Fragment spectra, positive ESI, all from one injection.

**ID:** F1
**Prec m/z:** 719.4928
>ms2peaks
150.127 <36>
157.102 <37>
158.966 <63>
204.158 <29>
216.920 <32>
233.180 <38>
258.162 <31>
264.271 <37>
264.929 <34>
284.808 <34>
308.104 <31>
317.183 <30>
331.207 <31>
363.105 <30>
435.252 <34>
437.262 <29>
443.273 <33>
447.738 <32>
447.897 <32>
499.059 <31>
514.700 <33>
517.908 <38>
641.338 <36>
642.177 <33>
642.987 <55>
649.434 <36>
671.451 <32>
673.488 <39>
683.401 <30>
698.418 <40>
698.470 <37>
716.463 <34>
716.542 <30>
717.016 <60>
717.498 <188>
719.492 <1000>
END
Mass differences fit CH2O2 to 673.488. Small ions: 150.127 C10H16N+. Formula: undetermined. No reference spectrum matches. tR 8.8 min.

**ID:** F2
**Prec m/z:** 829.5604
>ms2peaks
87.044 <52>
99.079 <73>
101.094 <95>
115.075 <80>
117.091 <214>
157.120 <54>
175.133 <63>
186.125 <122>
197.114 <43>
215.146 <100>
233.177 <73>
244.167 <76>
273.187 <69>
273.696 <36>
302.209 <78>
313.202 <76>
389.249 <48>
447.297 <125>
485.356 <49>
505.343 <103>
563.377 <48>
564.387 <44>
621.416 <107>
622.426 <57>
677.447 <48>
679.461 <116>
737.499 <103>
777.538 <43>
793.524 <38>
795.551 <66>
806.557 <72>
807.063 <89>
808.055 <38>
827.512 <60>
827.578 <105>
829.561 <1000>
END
Small ions: 117.091 C6H13O2+, 87.044 C4H7O2+. Formula: undetermined. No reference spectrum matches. tR 9.0 min.

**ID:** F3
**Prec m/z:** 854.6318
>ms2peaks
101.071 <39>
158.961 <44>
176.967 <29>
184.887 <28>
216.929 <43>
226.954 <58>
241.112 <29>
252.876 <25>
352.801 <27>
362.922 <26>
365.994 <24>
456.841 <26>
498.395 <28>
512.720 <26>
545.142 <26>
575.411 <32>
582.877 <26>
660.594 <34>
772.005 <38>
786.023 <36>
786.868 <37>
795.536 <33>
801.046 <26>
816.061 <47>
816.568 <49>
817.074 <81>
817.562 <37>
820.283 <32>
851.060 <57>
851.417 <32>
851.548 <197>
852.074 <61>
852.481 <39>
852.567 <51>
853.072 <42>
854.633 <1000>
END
Best ion formula, uncertain: C46H89NNaO11+. This ion alone may not settle the call. tR 8.8 min.

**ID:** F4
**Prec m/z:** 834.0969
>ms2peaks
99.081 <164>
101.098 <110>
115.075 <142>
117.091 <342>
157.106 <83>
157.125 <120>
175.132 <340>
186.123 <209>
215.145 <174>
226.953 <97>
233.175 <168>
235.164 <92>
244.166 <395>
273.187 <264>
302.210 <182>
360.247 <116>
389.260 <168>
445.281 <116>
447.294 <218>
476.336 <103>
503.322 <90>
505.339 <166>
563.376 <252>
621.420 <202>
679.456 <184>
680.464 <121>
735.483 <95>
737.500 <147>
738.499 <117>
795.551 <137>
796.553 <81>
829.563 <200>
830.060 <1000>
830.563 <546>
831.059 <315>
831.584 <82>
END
Small ions: 115.075 C6H11O2+, 99.081 C6H11O+. Formula: undetermined. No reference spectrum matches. tR 9.0 min.

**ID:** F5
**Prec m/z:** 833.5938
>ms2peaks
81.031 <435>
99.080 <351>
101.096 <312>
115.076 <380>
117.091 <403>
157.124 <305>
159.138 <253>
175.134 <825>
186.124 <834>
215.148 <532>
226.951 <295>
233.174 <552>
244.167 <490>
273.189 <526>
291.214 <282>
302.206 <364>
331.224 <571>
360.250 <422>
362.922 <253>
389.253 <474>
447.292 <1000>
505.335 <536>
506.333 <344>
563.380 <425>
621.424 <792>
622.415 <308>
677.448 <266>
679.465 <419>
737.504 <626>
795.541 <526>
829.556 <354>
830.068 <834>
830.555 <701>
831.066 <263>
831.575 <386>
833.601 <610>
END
Small ions: 159.138 C9H19O2+, 115.076 C6H11O2+, 101.096 C6H13O+. Formula: undetermined. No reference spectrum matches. tR 8.9 min.

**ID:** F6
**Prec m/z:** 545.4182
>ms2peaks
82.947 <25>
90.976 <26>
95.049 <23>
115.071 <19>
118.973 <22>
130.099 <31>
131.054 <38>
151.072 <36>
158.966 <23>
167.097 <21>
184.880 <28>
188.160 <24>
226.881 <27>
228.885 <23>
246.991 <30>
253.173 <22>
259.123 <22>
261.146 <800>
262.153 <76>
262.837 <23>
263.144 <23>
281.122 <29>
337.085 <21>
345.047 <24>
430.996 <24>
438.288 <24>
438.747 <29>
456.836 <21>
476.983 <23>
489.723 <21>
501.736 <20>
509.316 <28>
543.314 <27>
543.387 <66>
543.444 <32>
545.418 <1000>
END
Best ion formula, uncertain: C34H57O5+. This scan alone may not settle the call. tR 8.9 min.

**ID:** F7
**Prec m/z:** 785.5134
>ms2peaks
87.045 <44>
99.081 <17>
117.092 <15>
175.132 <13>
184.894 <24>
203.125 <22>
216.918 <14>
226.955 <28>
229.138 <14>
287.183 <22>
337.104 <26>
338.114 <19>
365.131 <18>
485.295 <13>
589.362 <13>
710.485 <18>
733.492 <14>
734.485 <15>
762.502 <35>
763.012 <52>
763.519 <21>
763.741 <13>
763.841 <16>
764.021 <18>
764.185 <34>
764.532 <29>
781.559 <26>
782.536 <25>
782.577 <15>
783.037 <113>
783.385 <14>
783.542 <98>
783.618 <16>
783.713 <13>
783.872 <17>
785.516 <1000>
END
Small ions: 117.092 C6H13O2+, 99.081 C6H11O+, 87.045 C4H7O2+. Formula: undetermined. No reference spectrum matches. tR 8.8 min.

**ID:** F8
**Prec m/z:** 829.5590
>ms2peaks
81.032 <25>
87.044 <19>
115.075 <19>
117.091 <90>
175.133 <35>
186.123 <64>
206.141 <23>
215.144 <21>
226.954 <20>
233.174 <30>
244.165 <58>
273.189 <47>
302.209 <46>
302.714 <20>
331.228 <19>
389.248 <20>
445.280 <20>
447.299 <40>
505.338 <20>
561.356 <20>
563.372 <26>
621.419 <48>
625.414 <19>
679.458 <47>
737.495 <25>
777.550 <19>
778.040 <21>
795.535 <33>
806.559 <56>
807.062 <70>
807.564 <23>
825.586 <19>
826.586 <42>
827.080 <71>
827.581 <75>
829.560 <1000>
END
Small ions: 115.075 C6H11O2+, 87.044 C4H7O2+. Formula: undetermined. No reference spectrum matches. tR 9.0 min.

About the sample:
Species: Homo sapiens
Acquired on: maXis
Study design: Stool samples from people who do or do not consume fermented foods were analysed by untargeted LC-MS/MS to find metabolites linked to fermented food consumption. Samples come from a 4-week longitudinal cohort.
Material: feces
Data set: Danone fermentation study
Keywords: fecal, fermentation, fermented foods
